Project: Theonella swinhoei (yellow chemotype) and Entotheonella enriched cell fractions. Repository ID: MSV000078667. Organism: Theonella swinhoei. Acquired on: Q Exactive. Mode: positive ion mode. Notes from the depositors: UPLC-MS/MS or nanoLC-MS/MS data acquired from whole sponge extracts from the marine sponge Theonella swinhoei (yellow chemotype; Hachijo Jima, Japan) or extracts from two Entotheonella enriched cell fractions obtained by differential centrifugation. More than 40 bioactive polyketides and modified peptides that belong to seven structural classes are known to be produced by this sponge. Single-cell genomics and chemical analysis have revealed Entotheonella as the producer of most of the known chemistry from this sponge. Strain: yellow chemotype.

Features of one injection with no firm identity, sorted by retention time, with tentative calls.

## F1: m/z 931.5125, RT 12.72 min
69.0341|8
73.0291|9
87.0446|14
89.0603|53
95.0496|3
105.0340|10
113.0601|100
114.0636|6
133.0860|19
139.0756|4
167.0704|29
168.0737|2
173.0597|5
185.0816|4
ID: Fragments with one fitting formula: 89.0603 C4H9O2+, 87.0446 C4H7O2+, 73.0291 C3H5O2+.

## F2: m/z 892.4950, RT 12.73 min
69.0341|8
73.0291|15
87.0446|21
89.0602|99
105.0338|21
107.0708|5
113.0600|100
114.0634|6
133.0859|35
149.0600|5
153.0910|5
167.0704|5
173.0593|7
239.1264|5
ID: Fragments with one fitting formula: 89.0602 C4H9O2+, 87.0446 C4H7O2+, 73.0291 C3H5O2+.

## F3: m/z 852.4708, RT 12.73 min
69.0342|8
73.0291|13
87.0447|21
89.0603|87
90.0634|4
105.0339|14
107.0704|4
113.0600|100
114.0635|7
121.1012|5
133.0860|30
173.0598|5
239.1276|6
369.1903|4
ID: Fragments with one fitting formula: 89.0603 C4H9O2+, 87.0447 C4H7O2+, 73.0291 C3H5O2+.

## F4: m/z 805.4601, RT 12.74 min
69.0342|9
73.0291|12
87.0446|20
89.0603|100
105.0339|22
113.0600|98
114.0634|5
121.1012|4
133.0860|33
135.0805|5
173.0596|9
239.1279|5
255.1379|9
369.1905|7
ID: Fragments with one fitting formula: 89.0603 C4H9O2+, 87.0446 C4H7O2+, 73.0291 C3H5O2+.

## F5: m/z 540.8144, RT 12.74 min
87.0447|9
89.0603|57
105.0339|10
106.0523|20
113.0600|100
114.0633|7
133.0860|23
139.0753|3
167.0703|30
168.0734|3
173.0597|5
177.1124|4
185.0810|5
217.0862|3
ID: Fragments with one fitting formula: 89.0603 C4H9O2+, 87.0447 C4H7O2+.

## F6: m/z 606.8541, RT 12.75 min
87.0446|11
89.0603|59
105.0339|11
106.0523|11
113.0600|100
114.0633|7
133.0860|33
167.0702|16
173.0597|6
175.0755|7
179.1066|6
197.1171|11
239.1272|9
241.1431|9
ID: Fragments with one fitting formula: 89.0603 C4H9O2+, 87.0446 C4H7O2+.

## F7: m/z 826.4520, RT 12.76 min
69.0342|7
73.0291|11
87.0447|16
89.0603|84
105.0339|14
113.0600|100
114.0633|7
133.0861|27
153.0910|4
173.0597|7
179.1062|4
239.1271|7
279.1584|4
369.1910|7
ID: Fragments with one fitting formula: 89.0603 C4H9O2+, 87.0447 C4H7O2+, 73.0291 C3H5O2+.

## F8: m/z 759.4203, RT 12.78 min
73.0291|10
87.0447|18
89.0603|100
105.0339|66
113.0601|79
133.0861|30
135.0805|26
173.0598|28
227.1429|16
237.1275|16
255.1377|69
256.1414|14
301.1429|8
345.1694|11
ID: Fragments with one fitting formula: 89.0603 C4H9O2+, 87.0447 C4H7O2+, 73.0291 C3H5O2+. Ranked ion formulas (unconfirmed): C38H63O15+ (96% of fragment height).

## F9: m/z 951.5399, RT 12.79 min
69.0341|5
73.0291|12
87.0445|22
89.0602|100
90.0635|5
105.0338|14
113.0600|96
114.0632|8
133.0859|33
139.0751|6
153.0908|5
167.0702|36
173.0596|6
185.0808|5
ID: Fragments with one fitting formula: 89.0602 C4H9O2+, 87.0445 C4H7O2+, 73.0291 C3H5O2+.

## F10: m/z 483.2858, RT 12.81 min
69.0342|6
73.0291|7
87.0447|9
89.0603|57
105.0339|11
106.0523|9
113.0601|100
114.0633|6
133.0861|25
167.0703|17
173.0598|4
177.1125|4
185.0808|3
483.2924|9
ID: Fragments with one fitting formula: 89.0603 C4H9O2+, 87.0447 C4H7O2+, 73.0291 C3H5O2+.

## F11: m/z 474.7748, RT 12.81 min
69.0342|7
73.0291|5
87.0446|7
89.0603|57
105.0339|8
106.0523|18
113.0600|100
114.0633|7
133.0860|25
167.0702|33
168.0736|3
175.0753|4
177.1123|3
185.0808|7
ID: Fragments with one fitting formula: 89.0603 C4H9O2+, 87.0446 C4H7O2+.

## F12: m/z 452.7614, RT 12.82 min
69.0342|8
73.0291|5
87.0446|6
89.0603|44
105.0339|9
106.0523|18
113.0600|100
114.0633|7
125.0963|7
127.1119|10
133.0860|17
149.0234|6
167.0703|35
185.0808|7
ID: Fragments with one fitting formula: 89.0603 C4H9O2+, 87.0446 C4H7O2+.

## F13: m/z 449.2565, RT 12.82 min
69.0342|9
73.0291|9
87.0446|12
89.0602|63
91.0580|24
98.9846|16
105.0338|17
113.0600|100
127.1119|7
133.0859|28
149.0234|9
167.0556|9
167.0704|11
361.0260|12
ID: Fragments with one fitting formula: 89.0602 C4H9O2+, 87.0446 C4H7O2+, 73.0291 C3H5O2+.

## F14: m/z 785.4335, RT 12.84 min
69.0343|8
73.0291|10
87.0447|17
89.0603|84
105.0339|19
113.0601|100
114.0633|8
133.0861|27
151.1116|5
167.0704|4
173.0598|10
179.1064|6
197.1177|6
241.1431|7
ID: Fragments with one fitting formula: 89.0603 C4H9O2+, 87.0447 C4H7O2+, 73.0291 C3H5O2+.

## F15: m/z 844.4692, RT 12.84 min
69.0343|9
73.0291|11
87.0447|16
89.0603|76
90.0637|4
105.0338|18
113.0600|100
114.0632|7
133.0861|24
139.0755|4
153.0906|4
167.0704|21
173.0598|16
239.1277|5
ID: Fragments with one fitting formula: 89.0603 C4H9O2+, 87.0447 C4H7O2+, 73.0291 C3H5O2+.

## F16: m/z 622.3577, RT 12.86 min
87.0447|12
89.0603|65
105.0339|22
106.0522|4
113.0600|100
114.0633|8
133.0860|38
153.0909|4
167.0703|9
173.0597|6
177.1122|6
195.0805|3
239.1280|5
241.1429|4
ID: Fragments with one fitting formula: 89.0603 C4H9O2+, 87.0447 C4H7O2+. Ranked ion formulas (unconfirmed): C33H52NO10+ (90% of fragment height).

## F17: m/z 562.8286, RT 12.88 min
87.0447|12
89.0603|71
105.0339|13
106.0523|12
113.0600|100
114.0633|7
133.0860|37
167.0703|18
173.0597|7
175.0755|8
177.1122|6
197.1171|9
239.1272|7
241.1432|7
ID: Fragments with one fitting formula: 89.0603 C4H9O2+, 87.0447 C4H7O2+.

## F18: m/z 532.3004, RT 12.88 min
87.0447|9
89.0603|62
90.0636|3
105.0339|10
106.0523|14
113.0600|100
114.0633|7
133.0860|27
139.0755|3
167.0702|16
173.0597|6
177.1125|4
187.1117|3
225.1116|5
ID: Fragments with one fitting formula: 89.0603 C4H9O2+, 87.0447 C4H7O2+.

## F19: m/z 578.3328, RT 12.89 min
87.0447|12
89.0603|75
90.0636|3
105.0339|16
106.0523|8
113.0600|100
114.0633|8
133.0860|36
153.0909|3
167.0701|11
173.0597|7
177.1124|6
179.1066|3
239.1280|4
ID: Fragments with one fitting formula: 89.0603 C4H9O2+, 87.0447 C4H7O2+. Ranked ion formulas (unconfirmed): C31H48NO9+ (86% of fragment height).

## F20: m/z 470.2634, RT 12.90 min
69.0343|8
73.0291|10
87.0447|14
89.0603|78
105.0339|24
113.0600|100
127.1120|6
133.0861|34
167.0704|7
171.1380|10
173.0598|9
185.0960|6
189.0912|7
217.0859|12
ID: Fragments with one fitting formula: 89.0603 C4H9O2+, 87.0447 C4H7O2+, 73.0291 C3H5O2+. Ranked ion formulas (unconfirmed): C20H40NO11+ (94% of fragment height).

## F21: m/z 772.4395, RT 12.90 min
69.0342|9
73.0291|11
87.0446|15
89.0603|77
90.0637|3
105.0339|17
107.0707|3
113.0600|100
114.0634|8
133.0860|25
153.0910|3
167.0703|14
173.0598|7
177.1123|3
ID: Fragments with one fitting formula: 89.0603 C4H9O2+, 87.0446 C4H7O2+, 73.0291 C3H5O2+.

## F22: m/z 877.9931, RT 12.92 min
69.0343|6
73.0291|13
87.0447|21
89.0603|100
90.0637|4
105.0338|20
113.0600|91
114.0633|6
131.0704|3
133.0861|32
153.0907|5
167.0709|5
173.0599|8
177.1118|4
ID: Fragments with one fitting formula: 89.0603 C4H9O2+, 87.0447 C4H7O2+, 73.0291 C3H5O2+.

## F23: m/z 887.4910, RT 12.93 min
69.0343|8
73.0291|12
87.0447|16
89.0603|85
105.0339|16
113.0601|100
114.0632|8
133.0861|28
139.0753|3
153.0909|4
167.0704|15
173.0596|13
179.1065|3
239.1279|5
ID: Fragments with one fitting formula: 89.0603 C4H9O2+, 87.0447 C4H7O2+, 73.0291 C3H5O2+.

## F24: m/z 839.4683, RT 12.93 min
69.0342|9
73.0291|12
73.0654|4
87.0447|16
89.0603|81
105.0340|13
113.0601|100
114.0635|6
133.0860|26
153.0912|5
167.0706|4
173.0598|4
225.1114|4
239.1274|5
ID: Fragments with one fitting formula: 89.0603 C4H9O2+, 87.0447 C4H7O2+, 73.0291 C3H5O2+.

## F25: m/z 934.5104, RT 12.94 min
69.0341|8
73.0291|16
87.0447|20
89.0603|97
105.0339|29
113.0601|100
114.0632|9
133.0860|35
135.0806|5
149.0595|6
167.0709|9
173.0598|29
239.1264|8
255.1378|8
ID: Best ion formula, uncertain: C45H76NO19+. (p = 0.53).
Peaks:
- 69.0341 C4H5O+
- 73.0291 C3H5O2+
- 87.0447 C4H7O2+
- 89.0603 C4H9O2+
- 105.0339 C7H5O+
- 113.0601 C6H9O2+
- 135.0806 C9H11O+
- 149.0595 C9H9O2+
- 167.0709 C9H11O3+
- 239.1264 C13H19O4+
- 255.1378 C17H19O2+

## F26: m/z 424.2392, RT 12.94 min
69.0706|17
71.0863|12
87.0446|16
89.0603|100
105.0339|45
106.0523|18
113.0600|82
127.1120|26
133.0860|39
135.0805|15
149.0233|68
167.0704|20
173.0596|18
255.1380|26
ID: Fragments with one fitting formula: 89.0603 C4H9O2+, 87.0446 C4H7O2+, 71.0863 C5H11+, 69.0706 C5H9+.

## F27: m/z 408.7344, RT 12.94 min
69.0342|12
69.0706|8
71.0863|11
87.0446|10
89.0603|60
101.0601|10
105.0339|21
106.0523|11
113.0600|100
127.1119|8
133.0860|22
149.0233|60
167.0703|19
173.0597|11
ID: Fragments with one fitting formula: 89.0603 C4H9O2+, 87.0446 C4H7O2+, 71.0863 C5H11+, 69.0706 C5H9+.

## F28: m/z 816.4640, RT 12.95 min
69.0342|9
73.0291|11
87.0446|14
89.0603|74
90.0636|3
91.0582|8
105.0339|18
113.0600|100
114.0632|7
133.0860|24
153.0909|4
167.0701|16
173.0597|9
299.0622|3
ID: Fragments with one fitting formula: 89.0603 C4H9O2+, 87.0446 C4H7O2+, 73.0291 C3H5O2+.

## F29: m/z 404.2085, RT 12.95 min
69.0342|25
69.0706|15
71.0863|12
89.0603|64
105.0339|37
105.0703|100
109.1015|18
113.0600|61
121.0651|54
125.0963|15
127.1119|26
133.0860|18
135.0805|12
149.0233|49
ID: Best ion formula, uncertain: C22H30NO6+. This spectrum alone may not be enough to confirm it. (p = 0.58).
Ranked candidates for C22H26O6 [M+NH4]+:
- 0.33 Cc1ccc(C2OC3COC(c4ccc(C)cc4)OC3C(C(O)CO)O2)cc1
- 0.67 not listed
Peaks:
- 69.0342 C4H5O+
- 69.0706 C5H9+
- 71.0863 C5H11+
- 105.0339 C7H5O+
- 105.0703 C8H9+
- 109.1015 C8H13+
- 113.0600 C6H9O2+
- 121.0651 C8H9O+
- 125.0963 C8H13O+
- 127.1119 C8H15O+
- 135.0805 C9H11O+
